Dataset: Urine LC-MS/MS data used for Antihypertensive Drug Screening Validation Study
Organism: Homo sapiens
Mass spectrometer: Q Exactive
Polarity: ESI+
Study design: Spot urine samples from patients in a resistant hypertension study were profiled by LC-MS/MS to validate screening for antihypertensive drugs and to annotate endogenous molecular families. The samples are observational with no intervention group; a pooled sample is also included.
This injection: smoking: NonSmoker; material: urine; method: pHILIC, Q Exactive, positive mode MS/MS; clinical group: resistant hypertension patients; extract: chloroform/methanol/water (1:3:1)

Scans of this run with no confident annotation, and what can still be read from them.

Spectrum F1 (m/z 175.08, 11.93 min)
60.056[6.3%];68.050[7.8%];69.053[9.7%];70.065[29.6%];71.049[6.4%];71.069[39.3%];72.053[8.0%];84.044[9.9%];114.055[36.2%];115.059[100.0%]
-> Small ions: 71.049 C4H7O+.

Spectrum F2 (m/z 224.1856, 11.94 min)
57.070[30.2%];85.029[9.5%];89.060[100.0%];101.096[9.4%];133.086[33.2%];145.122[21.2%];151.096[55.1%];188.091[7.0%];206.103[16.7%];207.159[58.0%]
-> No annotation.

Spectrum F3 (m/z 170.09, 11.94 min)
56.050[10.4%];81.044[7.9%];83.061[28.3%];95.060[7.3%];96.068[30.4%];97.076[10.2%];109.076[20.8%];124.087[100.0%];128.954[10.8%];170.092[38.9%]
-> Small ions: 56.050 C3H6N+.

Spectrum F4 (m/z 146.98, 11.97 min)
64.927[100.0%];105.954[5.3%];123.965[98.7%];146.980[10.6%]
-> Likely inorganic or metal-containing ion.

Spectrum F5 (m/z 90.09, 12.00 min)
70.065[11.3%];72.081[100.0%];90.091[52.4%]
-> Small ions: 72.081 C4H10N+.

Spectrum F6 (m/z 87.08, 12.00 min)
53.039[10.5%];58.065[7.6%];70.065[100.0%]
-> Small ions: 58.065 C3H8N+.

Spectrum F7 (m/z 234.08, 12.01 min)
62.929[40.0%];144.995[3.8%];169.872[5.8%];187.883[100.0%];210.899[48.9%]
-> Likely inorganic or metal-containing ion.

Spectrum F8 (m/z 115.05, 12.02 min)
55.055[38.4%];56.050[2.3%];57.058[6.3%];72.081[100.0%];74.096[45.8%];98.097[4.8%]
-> Unknown.

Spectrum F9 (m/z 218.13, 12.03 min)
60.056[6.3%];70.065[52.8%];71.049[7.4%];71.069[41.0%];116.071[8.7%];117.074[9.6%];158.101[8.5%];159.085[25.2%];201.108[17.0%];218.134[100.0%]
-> Small ions: 71.049 C4H7O+, 70.065 C4H8N+. Possible markers: 70.065 (proline immonium).

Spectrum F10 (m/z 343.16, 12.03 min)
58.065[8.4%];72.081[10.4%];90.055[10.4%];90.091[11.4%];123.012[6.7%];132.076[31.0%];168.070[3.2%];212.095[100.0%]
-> Small ions: 90.091 C4H12NO+, 90.055 C3H8NO2+, 72.081 C4H10N+, 58.065 C3H8N+.

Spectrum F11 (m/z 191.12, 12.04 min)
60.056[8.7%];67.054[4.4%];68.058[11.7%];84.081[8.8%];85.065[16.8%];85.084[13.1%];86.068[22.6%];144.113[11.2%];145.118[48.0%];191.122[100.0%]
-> Small ions: 85.065 C5H9O+, 84.081 C5H10N+, 67.054 C5H7+. Possible markers: 84.081 (lysine or pipecolate immonium).

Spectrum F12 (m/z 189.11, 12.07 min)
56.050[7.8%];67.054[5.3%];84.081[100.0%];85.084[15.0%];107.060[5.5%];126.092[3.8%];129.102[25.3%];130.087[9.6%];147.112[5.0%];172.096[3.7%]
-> Small ions: 130.087 C6H12NO2+, 107.060 C6H7N2+, 84.081 C5H10N+, 56.050 C3H6N+. Possible markers: 84.081 (lysine or pipecolate immonium).

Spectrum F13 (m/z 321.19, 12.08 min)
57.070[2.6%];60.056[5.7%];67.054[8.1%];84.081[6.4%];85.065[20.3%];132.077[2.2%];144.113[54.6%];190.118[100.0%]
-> Small ions: 85.065 C5H9O+, 84.081 C5H10N+, 67.054 C5H7+.

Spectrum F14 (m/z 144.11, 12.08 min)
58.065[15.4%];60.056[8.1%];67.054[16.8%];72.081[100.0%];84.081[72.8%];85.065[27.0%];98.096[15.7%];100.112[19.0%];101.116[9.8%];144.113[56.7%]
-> Not annotated.

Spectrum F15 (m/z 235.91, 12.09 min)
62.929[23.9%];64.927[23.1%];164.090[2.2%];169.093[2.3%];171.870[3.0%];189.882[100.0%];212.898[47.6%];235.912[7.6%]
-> Likely inorganic or metal-containing ion.

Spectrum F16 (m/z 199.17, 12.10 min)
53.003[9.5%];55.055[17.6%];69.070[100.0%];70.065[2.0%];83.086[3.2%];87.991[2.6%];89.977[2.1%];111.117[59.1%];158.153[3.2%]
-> Small ions: 111.117 C8H15+, 69.070 C5H9+, 55.055 C4H7+.

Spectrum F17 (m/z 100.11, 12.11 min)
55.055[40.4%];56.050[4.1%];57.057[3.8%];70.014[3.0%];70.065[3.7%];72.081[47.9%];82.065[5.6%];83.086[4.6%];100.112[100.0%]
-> No annotation.

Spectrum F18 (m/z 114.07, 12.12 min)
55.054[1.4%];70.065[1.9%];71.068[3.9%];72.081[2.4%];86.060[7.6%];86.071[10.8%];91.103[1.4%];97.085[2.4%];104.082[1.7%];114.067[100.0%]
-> No annotation.

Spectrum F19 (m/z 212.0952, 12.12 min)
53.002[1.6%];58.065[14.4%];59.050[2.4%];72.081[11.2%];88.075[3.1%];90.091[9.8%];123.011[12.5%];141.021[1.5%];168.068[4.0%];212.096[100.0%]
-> Small ions: 90.091 C4H12NO+, 88.075 C4H10NO+, 72.081 C4H10N+, 59.050 C3H7O+, 58.065 C3H8N+.

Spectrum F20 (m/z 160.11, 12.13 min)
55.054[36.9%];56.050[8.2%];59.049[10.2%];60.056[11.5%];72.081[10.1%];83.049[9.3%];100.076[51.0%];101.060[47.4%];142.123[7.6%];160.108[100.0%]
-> Small ions: 101.060 C5H9O2+, 83.049 C5H7O+, 72.081 C4H10N+, 59.049 C3H7O+, 56.050 C3H6N+, 55.054 C4H7+.

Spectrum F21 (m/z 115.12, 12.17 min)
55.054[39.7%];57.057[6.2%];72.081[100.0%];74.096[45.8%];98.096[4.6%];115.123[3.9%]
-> No annotation.

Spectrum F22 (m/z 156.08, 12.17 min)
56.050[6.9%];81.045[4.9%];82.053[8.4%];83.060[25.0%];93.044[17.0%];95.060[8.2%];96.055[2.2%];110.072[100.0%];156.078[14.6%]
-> Small ions: 56.050 C3H6N+.

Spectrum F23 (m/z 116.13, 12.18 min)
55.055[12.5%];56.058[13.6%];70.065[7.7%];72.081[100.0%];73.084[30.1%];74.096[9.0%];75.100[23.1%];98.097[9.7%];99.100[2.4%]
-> Small ions: 74.096 C4H12N+, 72.081 C4H10N+.

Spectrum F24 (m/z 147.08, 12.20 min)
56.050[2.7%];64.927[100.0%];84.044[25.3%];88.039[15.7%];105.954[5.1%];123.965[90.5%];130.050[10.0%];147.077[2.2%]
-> Not annotated.

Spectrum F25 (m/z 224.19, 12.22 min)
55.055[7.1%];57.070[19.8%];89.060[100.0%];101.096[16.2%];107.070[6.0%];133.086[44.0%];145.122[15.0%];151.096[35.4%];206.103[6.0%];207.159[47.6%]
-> No annotation.

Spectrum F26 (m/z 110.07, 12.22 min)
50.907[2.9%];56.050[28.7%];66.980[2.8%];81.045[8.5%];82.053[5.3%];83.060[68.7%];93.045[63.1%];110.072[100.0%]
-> Small ions: 93.045 C5H5N2+, 83.060 C4H7N2+, 81.045 C4H5N2+, 56.050 C3H6N+.

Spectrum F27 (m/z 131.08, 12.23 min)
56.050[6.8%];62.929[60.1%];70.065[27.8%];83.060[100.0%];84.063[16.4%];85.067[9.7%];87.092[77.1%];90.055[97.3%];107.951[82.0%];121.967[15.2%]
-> Small ions: 90.055 C3H8NO2+, 87.092 C4H11N2+, 83.060 C4H7N2+, 70.065 C4H8N+, 56.050 C3H6N+. Possible markers: 70.065 (proline immonium).

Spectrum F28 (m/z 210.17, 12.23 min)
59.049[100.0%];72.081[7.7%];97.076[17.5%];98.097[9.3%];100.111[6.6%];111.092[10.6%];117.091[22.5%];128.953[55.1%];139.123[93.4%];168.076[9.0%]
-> Small ions: 139.123 C8H15N2+, 111.092 C6H11N2+, 97.076 C5H9N2+.

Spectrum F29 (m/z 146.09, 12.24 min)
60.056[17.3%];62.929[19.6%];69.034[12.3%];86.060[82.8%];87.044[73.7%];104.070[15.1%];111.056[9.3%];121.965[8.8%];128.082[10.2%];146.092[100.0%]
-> Not annotated.

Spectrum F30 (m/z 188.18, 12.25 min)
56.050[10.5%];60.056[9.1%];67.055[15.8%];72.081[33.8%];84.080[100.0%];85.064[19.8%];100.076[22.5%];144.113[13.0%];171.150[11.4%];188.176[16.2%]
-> Unassigned.

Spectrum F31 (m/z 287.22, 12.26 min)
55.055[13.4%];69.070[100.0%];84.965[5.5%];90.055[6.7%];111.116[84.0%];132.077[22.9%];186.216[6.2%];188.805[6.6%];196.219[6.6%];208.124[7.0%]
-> Small ions: 111.116 C8H15+, 69.070 C5H9+, 55.055 C4H7+.

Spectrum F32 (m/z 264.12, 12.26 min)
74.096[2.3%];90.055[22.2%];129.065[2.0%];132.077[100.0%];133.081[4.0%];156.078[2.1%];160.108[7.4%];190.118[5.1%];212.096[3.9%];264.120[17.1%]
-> Small ions: 160.108 C6H14N3O2+, 90.055 C3H8NO2+.

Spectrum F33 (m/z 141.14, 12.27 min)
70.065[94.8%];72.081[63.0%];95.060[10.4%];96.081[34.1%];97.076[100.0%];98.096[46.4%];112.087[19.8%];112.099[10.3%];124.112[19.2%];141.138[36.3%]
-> Small ions: 124.112 C8H14N+, 98.096 C6H12N+, 97.076 C5H9N2+, 96.081 C6H10N+, 72.081 C4H10N+, 70.065 C4H8N+. Possible markers: 70.065 (proline immonium).

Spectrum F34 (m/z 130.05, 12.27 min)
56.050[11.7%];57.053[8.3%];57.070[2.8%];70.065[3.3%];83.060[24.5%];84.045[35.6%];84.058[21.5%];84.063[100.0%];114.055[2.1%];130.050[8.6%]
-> Small ions: 84.045 C4H6NO+, 56.050 C3H6N+. Possible markers: 84.045 (glutamate or glutamine fragment).
